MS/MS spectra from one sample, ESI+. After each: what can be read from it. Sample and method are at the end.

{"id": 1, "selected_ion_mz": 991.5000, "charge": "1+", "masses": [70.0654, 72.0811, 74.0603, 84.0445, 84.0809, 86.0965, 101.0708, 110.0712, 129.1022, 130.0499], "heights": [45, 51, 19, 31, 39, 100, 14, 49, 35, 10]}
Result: Fragments with one fitting formula: 130.0499 C5H8NO3+, 129.1022 C6H13N2O+, 110.0712 C5H8N3+, 101.0708 C4H9N2O+, 86.0965 C5H12N+, 84.0809 C5H10N+, 84.0445 C4H6NO+, 74.0603 C3H8NO+, 72.0811 C4H10N+, 70.0654 C4H8N+. Retention time: 206 s.

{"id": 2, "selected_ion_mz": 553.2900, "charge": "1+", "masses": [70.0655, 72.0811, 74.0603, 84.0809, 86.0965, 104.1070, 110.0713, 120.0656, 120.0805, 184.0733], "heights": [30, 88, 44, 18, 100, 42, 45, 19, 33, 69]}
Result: Candidate ion formulas, none certain: C31H41N2O7+, score 0.28. Fragments with one fitting formula: 120.0805 C8H10N+, 120.0656 C4H10NO3+, 110.0713 C5H8N3+, 104.1070 C5H14NO+, 86.0965 C5H12N+, 84.0809 C5H10N+, 74.0603 C3H8NO+, 72.0811 C4H10N+, 70.0655 C4H8N+. Retention time: 242 s.

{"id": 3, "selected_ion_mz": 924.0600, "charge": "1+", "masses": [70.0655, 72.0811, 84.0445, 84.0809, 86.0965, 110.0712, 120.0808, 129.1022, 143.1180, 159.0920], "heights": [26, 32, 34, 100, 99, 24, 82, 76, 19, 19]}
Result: Fragments with one fitting formula: 159.0920 C10H11N2+, 143.1180 C7H15N2O+, 129.1022 C6H13N2O+, 120.0808 C8H10N+, 110.0712 C5H8N3+, 86.0965 C5H12N+, 84.0809 C5H10N+, 84.0445 C4H6NO+, 72.0811 C4H10N+, 70.0655 C4H8N+. Retention time: 259 s.

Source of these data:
Species: Mus musculus
Instrument: Q Exactive
Preparation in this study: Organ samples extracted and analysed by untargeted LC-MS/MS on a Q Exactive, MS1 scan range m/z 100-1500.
Sample metadata: sex: female; material: heart
Title: ABX 3D Mouse Plates 22-28
